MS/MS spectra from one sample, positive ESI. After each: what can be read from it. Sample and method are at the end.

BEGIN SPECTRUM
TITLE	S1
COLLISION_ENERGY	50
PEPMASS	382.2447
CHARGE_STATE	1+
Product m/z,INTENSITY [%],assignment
83.060,5.2,C4H7N2+
86.096,8.6,C5H12N+
93.045,5.1,C5H5N2+
95.060,3.7,
110.071,100.0,C5H8N3+
156.077,3.5,
166.061,9.6,C7H8N3O2+
178.134,11.5,C10H16N3+
223.155,11.8,C11H19N4O+
234.124,7.8,C12H16N3O2+
251.150,13.1,C12H19N4O2+
269.161,10.7,C12H21N4O3+
END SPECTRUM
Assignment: Tentatively CCC(C)C(N)C(=O)NC(Cc1cnc[nH]1)C(=O)NC(CC(C)C)C(=O)O or a related isomer (C18H31N5O4, [M+H]+). Confidence 0.53. Retention time: 326 s.
Chance of each structure for C18H31N5O4 [M+H]+: CC(C)CC(N)C(=O)NC(Cc1cnc[nH]1)C(=O)NC(CC(C)C)C(=O)O, p=0.15; CCC(C)C(NC(=O)C(Cc1cnc[nH]1)NC(=O)C(N)CC(C)C)C(=O)O, p=0.09; CCC(C)C(N)C(=O)NC(Cc1cnc[nH]1)C(=O)NC(CC(C)C)C(=O)O, p=0.05; CCC(C)C(N)C(=O)NC(Cc1cnc[nH]1)C(=O)NC(C(=O)O)C(C)CC, p=0.04; something else, p=0.67

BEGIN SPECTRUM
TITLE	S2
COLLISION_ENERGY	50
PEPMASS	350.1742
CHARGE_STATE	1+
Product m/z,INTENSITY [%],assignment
55.054,7.9,C4H7+
56.049,19.1,C3H6N+
58.065,6.5,C3H8N+
61.011,2.9,
72.081,78.0,C4H10N+
74.060,36.7,C3H8NO+
84.044,8.6,C4H6NO+
101.071,26.3,C4H9N2O+
104.053,5.4,C4H10NS+
110.096,10.1,C7H12N+
112.076,2.0,
112.112,3.8,
128.107,24.4,C7H14NO+
129.103,7.8,C6H13N2O+
133.032,4.0,
150.058,8.5,C5H12NO2S+
155.118,2.8,
173.128,100.0,C8H17N2O2+
201.123,4.2,C9H17N2O3+
END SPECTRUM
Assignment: Tentatively Thr-Val-Met, CSCCC(NC(=O)C(NC(=O)C(N)C(C)O)C(C)C)C(=O)O or a related isomer (C14H27N3O5S, [M+H]+). Class: Carboxylic acids and derivatives. Confidence 0.68. Retention time: 327 s.
Chance of each structure for C14H27N3O5S [M+H]+: Thr-Val-Met, CSCCC(NC(=O)C(NC(=O)C(N)C(C)O)C(C)C)C(=O)O, p=0.68; Val-Thr-Met, CSCCC(NC(=O)C(NC(=O)C(N)C(C)C)C(C)O)C(=O)O, p=0.05; something else, p=0.27

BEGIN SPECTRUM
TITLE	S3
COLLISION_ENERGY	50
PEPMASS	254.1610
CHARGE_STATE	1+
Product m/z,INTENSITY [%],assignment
70.065,37.2,C4H8N+
97.076,6.3,C5H9N2+
98.060,27.5,C5H8NO+
112.086,2.0,
122.097,5.7,C8H12N+
125.071,27.3,C6H9N2O+
166.133,5.8,C9H16N3+ (C2H4N2O2 lost)
167.118,45.3,C9H15N2O+ (C2H5N3O lost)
194.129,37.5,C10H16N3O+ (CH4N2O lost)
195.113,100.0,C10H15N2O2+ (CH5N3 lost)
209.127,5.4,
220.109,4.1,
237.134,4.7,C11H17N4O2+ (NH3 lost)
254.161,34.9,precursor
END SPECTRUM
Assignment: Tentatively Verpacamide A, NC(N)=NCCCC1NC(=O)C2CCCN2C1=O or a related isomer (C11H19N5O2, [M+H]+). Confidence 0.58. Retention time: 327 s.
Chance of each structure for C11H19N5O2 [M+H]+: Verpacamide A, NC(N)=NCCCC1NC(=O)C2CCCN2C1=O, p=0.58; something else, p=0.42

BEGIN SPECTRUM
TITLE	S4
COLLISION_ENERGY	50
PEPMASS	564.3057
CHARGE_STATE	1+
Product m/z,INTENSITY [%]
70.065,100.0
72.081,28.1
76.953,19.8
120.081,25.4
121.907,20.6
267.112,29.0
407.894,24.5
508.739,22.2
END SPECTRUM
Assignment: Small ions: 120.081 C8H10N+, 72.081 C4H10N+, 70.065 C4H8N+. Tentative formulas, best first: C28H48NNaO7P+ 0.10. Retention time: 327 s.

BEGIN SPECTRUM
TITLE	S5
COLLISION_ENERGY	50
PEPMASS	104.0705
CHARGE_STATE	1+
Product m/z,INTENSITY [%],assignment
42.903,5.4,
43.018,6.0,C2H3O+ (C2H7NO lost)
45.033,21.8,C2H5O+ (C2H5NO lost)
56.049,100.0,C3H6N+ (CH4O2 lost)
58.065,21.4,C3H8N+ (CH2O2 lost)
60.081,46.1,C3H10N+ (CO2 lost)
61.011,72.8,
69.034,13.9,C4H5O+ (H2O + NH3 lost)
86.060,13.8,C4H8NO+ (H2O lost)
87.044,31.8,C4H7O2+ (NH3 lost)
104.071,11.5,precursor
END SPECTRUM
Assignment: Ion C4H10NO2+, likely [M+H]+ of C4H9NO2; structure open. Confidence 0.83. Retention time: 327 s.
Chance of each structure for C4H9NO2 [M+H]+: (3-aminooxetan-3-yl)methanol, NC1(CO)COC1, p=0.11; something else, p=0.89

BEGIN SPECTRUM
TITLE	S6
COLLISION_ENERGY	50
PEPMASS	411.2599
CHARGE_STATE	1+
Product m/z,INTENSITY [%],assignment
70.065,100.0,C4H8N+
72.081,25.7,C4H10N+
116.071,18.1,C5H10NO2+
171.149,5.5,C9H19N2O+
213.123,49.6,C10H17N2O3+
END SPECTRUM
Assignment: Tentatively CC(C)C(N)C(=O)NC(C(=O)N1CCCC1C(=O)N1CCCC1C(=O)O)C(C)C or a related isomer (C20H34N4O5, [M+H]+). Class: Polypeptides. Confidence 0.56. Retention time: 328 s.
Chance of each structure for C20H34N4O5 [M+H]+: CC(C)C(N)C(=O)NC(C(=O)N1CCCC1C(=O)N1CCCC1C(=O)O)C(C)C, p=0.56; something else, p=0.44

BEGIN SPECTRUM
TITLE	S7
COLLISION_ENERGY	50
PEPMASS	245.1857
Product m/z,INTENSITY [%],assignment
69.070,7.2,C5H9+
70.065,5.7,C4H8N+
86.096,100.0,C5H12N+
181.097,2.5,
END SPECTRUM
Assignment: Tentatively H-Leu-Ile-OH, CCC(C)C(NC(=O)C(N)CC(C)C)C(=O)O or a related isomer (C12H24N2O3, [M+H]+). Class: Carboxylic acids and derivatives. Confidence 0.58. Retention time: 328 s.

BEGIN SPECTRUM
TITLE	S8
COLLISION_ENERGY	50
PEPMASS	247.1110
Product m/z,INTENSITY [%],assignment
56.049,8.4,C3H6N+
61.011,5.6,C2H5S+
70.065,100.0,C4H8N+
104.053,5.5,C4H10NS+
116.070,10.6,C5H10NO2+
END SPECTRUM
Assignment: [M+H]+ of C10H18N2O3S; probably Methionylproline, CSCCC(N)C(=O)N1CCCC1C(=O)O or a near isomer. Class: Carboxylic acids and derivatives. Confidence 0.73. Retention time: 330 s.
Chance of each structure for C10H18N2O3S [M+H]+: Methionylproline, CSCCC(N)C(=O)N1CCCC1C(=O)O, p=0.73; Prolyl-Methionine, CSCCC(NC(=O)C1CCCN1)C(=O)O, p=0.04; something else, p=0.23

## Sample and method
Organism or sample type: Escherichia coli
MS platform: Thermo Orbitrap Exploris 240
Strain: clinical isolate
Time: 2 h
Material: culture supernatant
Dose: 4x MIC
Data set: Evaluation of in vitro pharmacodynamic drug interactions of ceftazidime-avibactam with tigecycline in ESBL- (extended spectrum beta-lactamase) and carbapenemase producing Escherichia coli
